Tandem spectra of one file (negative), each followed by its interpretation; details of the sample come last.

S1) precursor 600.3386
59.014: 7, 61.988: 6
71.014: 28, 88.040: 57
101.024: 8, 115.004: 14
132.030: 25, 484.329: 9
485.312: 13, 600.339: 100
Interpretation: Best ion formula, uncertain: C30H50NO11-. Energy setting: 27.5.
Peak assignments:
- 59.014: C2H3O2-
- 71.014: C3H3O2-
- 88.040: C3H6NO2-
- 101.024: C4H5O3-
- 115.004: C4H3O4-
- 132.030: C4H6NO4-
- 484.329: C26H46NO7-
- 485.312: C26H45O8-
- 600.339: precursor

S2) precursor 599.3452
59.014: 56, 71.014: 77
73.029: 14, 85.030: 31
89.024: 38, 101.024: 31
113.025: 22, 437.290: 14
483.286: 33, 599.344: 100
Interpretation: Fragments with one fitting formula: 113.025 C5H5O3-, 101.024 C4H5O3-, 89.024 C3H5O3-, 85.030 C4H5O2-, 73.029 C3H5O2-, 71.014 C3H3O2-, 59.014 C2H3O2-. Ranked ion formulas (unconfirmed): C32H47N4O7- (score 0.22, explains 97%). Energy setting: 27.5.

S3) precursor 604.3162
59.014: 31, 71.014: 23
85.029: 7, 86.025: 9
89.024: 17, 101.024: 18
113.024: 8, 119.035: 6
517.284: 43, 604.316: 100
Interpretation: Ranked ion formulas (unconfirmed): C29H50NO10S- (score 0.86, explains 96%). Under C29H50NO10S-: fragments: 517.284 C29H41O8-, 119.035 C4H7O4-, 113.024 C5H5O3-, 101.024 C4H5O3-, 89.024 C3H5O3-, 86.025 C3H4NO2-, 85.029 C4H5O2-, 71.014 C3H3O2-, 59.014 C2H3O2-. Energy setting: 27.5.

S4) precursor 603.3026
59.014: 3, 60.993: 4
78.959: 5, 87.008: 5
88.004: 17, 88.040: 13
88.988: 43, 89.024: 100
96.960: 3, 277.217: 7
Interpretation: Fragments with one fitting formula: 89.024 C3H5O3-, 88.040 C3H6NO2-, 87.008 C3H3O3-. Energy setting: 27.5.

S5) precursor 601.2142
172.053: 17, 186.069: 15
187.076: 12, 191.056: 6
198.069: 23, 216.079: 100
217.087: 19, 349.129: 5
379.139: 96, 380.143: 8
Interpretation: Best ion formula, uncertain: C27H37O15-. Energy setting: 27.5.
Peak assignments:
- 172.053: C11H8O2-•
- 186.069: C12H10O2-•
- 187.076: C12H11O2-
- 191.056: C7H11O6-
- 198.069: C13H10O2-•
- 216.079: C13H12O3-•

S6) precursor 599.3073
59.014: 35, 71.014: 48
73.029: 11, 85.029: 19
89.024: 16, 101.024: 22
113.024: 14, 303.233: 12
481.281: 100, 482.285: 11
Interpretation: Best ion formula, uncertain: C30H47O12-. Energy setting: 27.5.
Peak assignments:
- 59.014: C2H3O2-
- 71.014: C3H3O2-
- 73.029: C3H5O2-
- 85.029: C4H5O2-
- 89.024: C3H5O3-
- 101.024: C4H5O3-
- 113.024: C5H5O3-
- 303.233: C20H31O2-
- 481.281: C26H41O8-

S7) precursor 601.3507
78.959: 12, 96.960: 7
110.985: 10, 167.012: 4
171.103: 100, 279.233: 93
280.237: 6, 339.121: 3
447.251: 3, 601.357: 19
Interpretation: Likely formula C31H55O9P ([M-H]-, ion C31H54O9P-). Energy setting: 27.5.
Ranked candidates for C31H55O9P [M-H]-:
- CCCCCC=CCC=CCCCCCCCC(=O)OCC(COP(=O)(O)OC)OC(=O)CCCCCCCC=O (in silico): 0.10
- CCCCCC=CCC=CCCCCCCCC(=O)OC(COC(=O)CCCCCCCC=O)COP(=O)(O)OC (in silico): 0.08
- not listed: 0.82
Peak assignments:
- 78.959: O3P-
- 110.985: CH4O4P-
- 167.012: C4H8O5P-
- 171.103: C9H15O3-
- 279.233: C18H31O2-
- 601.357: precursor

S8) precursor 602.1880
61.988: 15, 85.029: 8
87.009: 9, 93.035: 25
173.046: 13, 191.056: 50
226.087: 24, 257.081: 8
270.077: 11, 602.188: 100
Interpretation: Best ion formula, uncertain: C29H32NO13-. Energy setting: 27.5.
Peak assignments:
- 85.029: C4H5O2-
- 87.009: C3H3O3-
- 93.035: C6H5O-
- 173.046: C7H9O5-
- 191.056: C7H11O6-
- 226.087: C14H12NO2-
- 602.188: precursor

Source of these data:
Organism listed for the study: Lycium chinense
Mass spectrometer: Q Exactive
Title: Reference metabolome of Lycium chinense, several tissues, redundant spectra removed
